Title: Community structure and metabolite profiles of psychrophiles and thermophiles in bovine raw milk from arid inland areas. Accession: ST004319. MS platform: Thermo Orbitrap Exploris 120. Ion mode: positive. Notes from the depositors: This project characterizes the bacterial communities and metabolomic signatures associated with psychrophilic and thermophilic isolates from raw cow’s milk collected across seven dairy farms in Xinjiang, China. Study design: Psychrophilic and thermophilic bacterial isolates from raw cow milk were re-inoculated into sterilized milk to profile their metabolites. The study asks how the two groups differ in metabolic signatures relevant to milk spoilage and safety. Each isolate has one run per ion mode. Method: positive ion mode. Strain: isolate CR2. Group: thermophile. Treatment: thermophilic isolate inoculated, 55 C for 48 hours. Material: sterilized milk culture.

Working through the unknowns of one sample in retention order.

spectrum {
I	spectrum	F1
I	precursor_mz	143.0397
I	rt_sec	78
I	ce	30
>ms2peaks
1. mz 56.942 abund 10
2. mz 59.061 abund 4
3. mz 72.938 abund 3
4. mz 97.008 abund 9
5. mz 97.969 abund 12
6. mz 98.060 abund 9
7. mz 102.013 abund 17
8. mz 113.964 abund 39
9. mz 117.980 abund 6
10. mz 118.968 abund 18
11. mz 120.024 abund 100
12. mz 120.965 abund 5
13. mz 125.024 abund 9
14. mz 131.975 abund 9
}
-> By mass alone: 98.060 C5H8NO+. The spectrum may be mixed.

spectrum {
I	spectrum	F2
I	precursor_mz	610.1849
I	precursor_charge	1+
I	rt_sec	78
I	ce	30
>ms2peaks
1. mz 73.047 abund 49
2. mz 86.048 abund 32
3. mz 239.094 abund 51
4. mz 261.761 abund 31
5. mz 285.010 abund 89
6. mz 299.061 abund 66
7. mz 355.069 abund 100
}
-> Reads as siloxane background ion.

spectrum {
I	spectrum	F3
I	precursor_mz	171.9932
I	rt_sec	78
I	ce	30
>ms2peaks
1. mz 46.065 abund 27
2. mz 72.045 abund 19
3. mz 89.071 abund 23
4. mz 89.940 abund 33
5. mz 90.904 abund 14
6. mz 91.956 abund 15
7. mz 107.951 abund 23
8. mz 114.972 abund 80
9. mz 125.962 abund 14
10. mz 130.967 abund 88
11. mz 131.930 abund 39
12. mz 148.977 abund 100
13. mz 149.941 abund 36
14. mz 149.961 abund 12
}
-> Reads as inorganic or metal-containing ion.
